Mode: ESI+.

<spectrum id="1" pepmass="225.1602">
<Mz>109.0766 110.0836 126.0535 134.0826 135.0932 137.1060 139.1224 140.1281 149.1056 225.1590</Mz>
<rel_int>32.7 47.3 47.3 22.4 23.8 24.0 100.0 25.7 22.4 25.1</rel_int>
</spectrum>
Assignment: Tentative composition C12H21N2O2+. The call may need more than this one scan. Some main peaks are unassigned, so the spectrum may be mixed. Eluted at 3.4 min.

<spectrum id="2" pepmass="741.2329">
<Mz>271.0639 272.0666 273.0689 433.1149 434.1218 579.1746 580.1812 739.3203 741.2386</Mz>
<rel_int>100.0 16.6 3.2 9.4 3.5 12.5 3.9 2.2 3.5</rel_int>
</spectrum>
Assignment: Not annotated. Eluted at 3.9 min.

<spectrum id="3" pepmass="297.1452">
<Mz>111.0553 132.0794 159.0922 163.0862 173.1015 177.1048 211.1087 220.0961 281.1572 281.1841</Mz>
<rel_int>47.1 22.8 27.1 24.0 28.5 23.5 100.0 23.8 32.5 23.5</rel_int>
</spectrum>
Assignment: Fragments with one fitting formula: 111.0553 C5H7N2O+. Eluted at 3.4 min.

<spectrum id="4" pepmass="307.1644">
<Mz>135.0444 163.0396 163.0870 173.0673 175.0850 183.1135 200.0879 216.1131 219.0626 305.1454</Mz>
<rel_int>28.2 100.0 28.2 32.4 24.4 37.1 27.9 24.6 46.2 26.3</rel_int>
<ion>"C8H7O2+" "C9H7O3+" "C9H11N2O+" "" "" "C9H15N2O2+" "" "C14H16O2+•" "" ""</ion>
</spectrum>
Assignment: Tentative composition C16H23N2O4+. This scan alone may not settle the call. Confidence 0.73. Eluted at 3.3 min.

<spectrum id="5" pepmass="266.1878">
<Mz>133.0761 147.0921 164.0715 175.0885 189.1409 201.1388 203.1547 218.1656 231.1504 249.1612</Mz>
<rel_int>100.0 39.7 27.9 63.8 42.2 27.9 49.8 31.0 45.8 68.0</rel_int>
<ion>"C8H9N2+" "C9H11N2+" "C9H10NO2+" "" "" "C13H17N2+ loss of CH7NO2" "C13H19N2+ loss of CH5NO2" "C13H20N3+ loss of CH4O2" "C14H19N2O+ loss of H2O + NH3" "C14H21N2O2+ loss of NH3"</ion>
</spectrum>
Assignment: Tentative composition C14H24N3O2+. Confidence 0.65. Eluted at 3.6 min.

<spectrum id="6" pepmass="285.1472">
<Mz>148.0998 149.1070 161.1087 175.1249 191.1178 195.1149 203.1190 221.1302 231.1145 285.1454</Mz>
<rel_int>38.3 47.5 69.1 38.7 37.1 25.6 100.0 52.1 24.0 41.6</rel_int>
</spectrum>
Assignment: Precursor loses 3 H2O to 231.1145, CH2O2 + H2O to 221.1302. Fragments with one fitting formula: 149.1070 C9H13N2+. Eluted at 3.7 min.

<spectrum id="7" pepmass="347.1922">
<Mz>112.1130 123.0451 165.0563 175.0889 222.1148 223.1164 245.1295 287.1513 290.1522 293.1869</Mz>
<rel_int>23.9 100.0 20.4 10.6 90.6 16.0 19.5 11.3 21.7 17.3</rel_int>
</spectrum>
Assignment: Fragments with one fitting formula: 123.0451 C7H7O2+, 112.1130 C7H14N+. Eluted at 3.8 min.

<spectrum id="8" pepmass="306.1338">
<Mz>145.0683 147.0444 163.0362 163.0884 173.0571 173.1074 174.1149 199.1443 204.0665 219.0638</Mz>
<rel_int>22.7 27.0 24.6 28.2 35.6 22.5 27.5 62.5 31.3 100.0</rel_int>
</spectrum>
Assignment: Tentative composition C16H20NO5+. This scan alone may not settle the call. Some main peaks are unassigned, so the spectrum may be mixed. Eluted at 3.1 min.

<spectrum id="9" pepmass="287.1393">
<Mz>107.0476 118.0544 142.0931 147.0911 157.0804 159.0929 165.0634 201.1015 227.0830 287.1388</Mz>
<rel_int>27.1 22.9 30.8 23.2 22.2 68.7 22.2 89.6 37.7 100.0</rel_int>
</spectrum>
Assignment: Ion C16H19N2O3+, likely [M+H]+ of C16H18N2O3; structure open. Some main peaks are unassigned, so the spectrum may be mixed. Eluted at 3.4 min.

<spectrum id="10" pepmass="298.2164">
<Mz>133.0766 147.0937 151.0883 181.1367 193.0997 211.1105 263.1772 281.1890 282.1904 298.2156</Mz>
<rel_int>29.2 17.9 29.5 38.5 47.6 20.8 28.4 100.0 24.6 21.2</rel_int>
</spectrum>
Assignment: Precursor loses NH3 to 281.1890. Eluted at 3.8 min.

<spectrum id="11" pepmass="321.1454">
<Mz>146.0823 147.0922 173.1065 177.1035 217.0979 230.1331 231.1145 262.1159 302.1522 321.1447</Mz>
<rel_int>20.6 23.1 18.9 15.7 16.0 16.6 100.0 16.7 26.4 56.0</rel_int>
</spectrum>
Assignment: Tentative composition C16H21N2O5+. This scan alone may not settle the call. Eluted at 3.4 min.

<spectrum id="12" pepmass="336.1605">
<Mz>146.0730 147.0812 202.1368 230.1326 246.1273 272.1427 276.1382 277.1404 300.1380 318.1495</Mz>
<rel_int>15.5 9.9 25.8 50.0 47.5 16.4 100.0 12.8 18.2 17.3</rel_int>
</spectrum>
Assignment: Precursor loses H2O to 318.1495, 2 H2O to 300.1380, C2H4O2 to 276.1382, CH2O2 + H2O to 272.1427. Eluted at 3.9 min.

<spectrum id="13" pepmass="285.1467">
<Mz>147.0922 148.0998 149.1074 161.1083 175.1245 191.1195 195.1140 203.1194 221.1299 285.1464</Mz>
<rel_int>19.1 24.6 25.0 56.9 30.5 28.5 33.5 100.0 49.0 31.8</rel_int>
<ion>"C9H11N2+" "C9H12N2+•" "C9H13N2+" "C10H13N2+" "" "" "C10H15N2O2+ loss of C3H6O3" "" "C12H17N2O2+ loss of CH2O2 + H2O" "C13H21N2O5+ (precursor)"</ion>
</spectrum>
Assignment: Tentative composition C13H21N2O5+. This scan alone may not settle the call. Confidence 0.66. Eluted at 3.7 min.

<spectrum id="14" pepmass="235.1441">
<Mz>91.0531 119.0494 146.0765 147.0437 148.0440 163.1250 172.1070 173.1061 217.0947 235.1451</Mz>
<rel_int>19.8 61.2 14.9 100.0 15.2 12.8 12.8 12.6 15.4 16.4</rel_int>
<ion>"C7H7+" "C8H7O+" "" "C9H7O2+ loss of C4H12N2" "" "" "" "C11H13N2+ loss of C2H6O2" "" "C13H19N2O2+ (precursor)"</ion>
</spectrum>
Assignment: [M+H]+ of C13H18N2O2; a weak lead is Coumaroyl putrescin, NCCCCNC(=O)C=Cc1ccc(O)cc1 or something close to it. Confidence 0.57. Eluted at 3.2 min.
Candidates for C13H18N2O2 [M+H]+, with the chance of each: Coumaroyl putrescin, NCCCCNC(=O)C=Cc1ccc(O)cc1 (0.31); CN(C)CCNC(=O)C=Cc1ccc(O)cc1 (0.09); CNCCCNC(=O)C=Cc1ccc(O)cc1 (in silico) (0.03); not listed (0.57)

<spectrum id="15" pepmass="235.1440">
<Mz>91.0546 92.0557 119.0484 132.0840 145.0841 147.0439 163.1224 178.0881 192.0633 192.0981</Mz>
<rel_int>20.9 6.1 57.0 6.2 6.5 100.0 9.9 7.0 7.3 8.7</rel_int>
<ion>"C7H7+" "" "C8H7O+" "" "" "C9H7O2+ loss of C4H12N2" "C10H15N2+ loss of C3H4O2" "" "" ""</ion>
</spectrum>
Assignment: [M+H]+ of C13H18N2O2; a weak lead is Coumaroyl putrescin, NCCCCNC(=O)C=Cc1ccc(O)cc1 or something close to it. Confidence 0.57. Eluted at 3.2 min.
Candidates for C13H18N2O2 [M+H]+, with the chance of each: Coumaroyl putrescin, NCCCCNC(=O)C=Cc1ccc(O)cc1 (0.43); not listed (0.57)

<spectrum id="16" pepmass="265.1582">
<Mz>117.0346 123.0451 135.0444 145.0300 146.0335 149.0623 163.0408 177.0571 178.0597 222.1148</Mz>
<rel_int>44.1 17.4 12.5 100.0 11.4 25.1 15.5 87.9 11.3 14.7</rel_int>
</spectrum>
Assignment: No annotation. Eluted at 3.9 min.

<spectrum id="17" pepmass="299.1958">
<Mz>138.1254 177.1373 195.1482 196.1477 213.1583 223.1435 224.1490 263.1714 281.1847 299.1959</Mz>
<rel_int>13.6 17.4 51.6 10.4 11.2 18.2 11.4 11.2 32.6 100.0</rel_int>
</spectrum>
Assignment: Precursor loses H2O to 281.1847. Ranked ion formulas (unconfirmed): C15H27N2O4+, score 0.72. The first would be C15H26N2O4 as [M+H]+. Assuming C15H27N2O4+: fragments: 281.1847 C15H25N2O3+, 223.1435 C12H19N2O2+, 213.1583 C11H21N2O2+, 195.1482 C11H19N2O+, 177.1373 C11H17N2+. Eluted at 3.2 min.

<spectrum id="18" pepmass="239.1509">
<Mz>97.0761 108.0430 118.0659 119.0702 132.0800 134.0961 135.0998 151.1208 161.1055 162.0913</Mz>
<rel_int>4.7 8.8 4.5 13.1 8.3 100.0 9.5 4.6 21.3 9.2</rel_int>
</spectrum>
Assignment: Fragments with one fitting formula: 134.0961 C9H12N+. Eluted at 3.1 min.

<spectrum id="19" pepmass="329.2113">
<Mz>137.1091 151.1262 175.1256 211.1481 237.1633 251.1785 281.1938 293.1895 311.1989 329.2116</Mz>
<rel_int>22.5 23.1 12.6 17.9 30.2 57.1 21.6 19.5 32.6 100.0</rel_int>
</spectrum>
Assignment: Ion C21H29O3+, likely [M+H]+ of C21H28O3; structure open. Eluted at 3.9 min.

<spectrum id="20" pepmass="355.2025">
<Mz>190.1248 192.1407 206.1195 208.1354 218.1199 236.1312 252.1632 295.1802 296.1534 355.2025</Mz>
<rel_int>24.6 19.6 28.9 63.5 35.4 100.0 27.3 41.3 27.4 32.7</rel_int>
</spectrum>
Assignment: Tentative composition C21H27N2O3+. Eluted at 3.9 min.

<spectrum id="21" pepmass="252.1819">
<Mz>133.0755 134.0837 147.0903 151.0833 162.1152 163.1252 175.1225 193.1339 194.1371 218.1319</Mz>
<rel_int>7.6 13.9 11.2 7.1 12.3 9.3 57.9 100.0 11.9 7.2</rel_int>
<ion>"C8H9N2+" "C8H10N2+•" "" "" "C10H14N2+•" "" "C11H15N2+ loss of CH7N3O" "C11H17N2O+ loss of CH5N3" "" ""</ion>
</spectrum>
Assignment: Ion C12H22N5O+, likely [M+H]+ of C12H21N5O; structure open. Confidence 0.90. Eluted at 3.4 min.

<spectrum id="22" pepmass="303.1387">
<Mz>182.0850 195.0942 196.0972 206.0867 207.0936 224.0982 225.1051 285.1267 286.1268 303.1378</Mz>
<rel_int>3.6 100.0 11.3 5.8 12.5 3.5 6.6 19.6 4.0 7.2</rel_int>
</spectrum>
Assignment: Precursor loses H2O to 285.1267. Ranked ion formulas (unconfirmed): C13H23N2O4S+, score 0.09. Eluted at 3.9 min.

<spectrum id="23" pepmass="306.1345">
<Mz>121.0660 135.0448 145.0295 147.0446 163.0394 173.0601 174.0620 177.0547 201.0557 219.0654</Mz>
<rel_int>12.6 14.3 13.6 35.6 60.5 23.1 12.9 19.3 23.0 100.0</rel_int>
<ion>"" "C8H7O2+" "C9H5O2+" "C9H7O2+" "C9H7O3+" "C11H9O2+" "" "C10H9O3+" "C12H9O3+" "C12H11O4+ loss of C4H9NO"</ion>
</spectrum>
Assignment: Tentative composition C16H20NO5+. Confidence 0.81. Eluted at 3.2 min.

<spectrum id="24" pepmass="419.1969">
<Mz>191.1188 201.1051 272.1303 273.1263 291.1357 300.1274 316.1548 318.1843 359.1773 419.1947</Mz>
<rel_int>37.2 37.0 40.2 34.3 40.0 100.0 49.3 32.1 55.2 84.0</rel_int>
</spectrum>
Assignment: Precursor loses C2H4O2 to 359.1773. Eluted at 3.9 min.

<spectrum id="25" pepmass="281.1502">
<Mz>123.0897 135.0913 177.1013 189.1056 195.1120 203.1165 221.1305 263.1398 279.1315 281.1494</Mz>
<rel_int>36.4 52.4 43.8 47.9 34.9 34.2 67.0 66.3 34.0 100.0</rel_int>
<ion>"" "C8H11N2+" "C10H13N2O+" "" "C10H15N2O2+ loss of C4H6O2" "C12H15N2O+ loss of C2H6O3" "" "C14H19N2O3+ loss of H2O" "" "C14H21N2O4+ (precursor)"</ion>
</spectrum>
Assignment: Tentative composition C14H21N2O4+. Confidence 0.54. Eluted at 3.5 min.

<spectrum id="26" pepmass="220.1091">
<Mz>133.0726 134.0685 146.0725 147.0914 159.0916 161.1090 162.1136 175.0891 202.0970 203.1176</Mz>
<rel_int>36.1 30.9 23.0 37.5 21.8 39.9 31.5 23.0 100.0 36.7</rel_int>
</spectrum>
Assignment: Ion formula C11H14N3O2+; adduct and structure open. This scan alone may not settle the call. Eluted at 3.6 min.

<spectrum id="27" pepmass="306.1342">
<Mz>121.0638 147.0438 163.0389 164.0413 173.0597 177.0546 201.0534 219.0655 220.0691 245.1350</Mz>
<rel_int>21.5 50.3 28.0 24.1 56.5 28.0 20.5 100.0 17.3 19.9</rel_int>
<ion>"C8H9O+" "C9H7O2+" "C9H7O3+" "" "C11H9O2+" "C10H9O3+" "C12H9O3+" "C12H11O4+ loss of C4H9NO" "" ""</ion>
</spectrum>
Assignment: Ion C16H20NO5+, likely [M+H]+ of C16H19NO5; structure open. Confidence 0.80. Eluted at 3.1 min.

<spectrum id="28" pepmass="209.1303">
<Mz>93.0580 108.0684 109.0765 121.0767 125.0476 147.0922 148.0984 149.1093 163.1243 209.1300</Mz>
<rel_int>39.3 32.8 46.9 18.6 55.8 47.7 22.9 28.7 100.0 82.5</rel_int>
<ion>"C6H7N+•" "C6H8N2+•" "C6H9N2+" "C7H9N2+ loss of C4H8O2" "C6H7NO2+•" "C9H11N2+ loss of C2H6O2" "" "" "" "C11H17N2O2+ (precursor)"</ion>
</spectrum>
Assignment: Ion formula C11H17N2O2+; adduct and structure open. Confidence 0.99. Eluted at 3.7 min.

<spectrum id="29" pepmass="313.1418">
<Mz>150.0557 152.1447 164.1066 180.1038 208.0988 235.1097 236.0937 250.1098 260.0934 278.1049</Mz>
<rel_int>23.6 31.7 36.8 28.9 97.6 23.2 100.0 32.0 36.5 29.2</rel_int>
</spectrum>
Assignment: Precursor loses H2O + NH3 to 278.1049. Eluted at 4.2 min.

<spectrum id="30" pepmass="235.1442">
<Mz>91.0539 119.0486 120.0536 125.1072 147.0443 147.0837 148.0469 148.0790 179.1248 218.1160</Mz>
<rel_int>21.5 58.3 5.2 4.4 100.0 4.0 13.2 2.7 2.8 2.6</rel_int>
<ion>"C7H7+" "C8H7O+" "" "C7H13N2+" "C9H7O2+ loss of C4H12N2" "" "" "" "" ""</ion>
</spectrum>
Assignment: [M+H]+ of C13H18N2O2; best candidate, uncertain: Coumaroyl putrescin, NCCCCNC(=O)C=Cc1ccc(O)cc1. Class: Cinnamic acids and derivatives. Confidence 0.56. Eluted at 3.3 min.
Candidates for C13H18N2O2 [M+H]+, with the chance of each: Coumaroyl putrescin, NCCCCNC(=O)C=Cc1ccc(O)cc1 (0.56); not listed (0.44)

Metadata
Organism or sample type: Solanum tuberosum
Acquired on: maXis Impact
Flesh color: Red
Treatment: Chips
Strain: All Red
Method: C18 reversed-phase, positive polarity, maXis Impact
Material: potato tuber
Study: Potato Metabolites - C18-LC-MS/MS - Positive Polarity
Tags: Potato metabolites
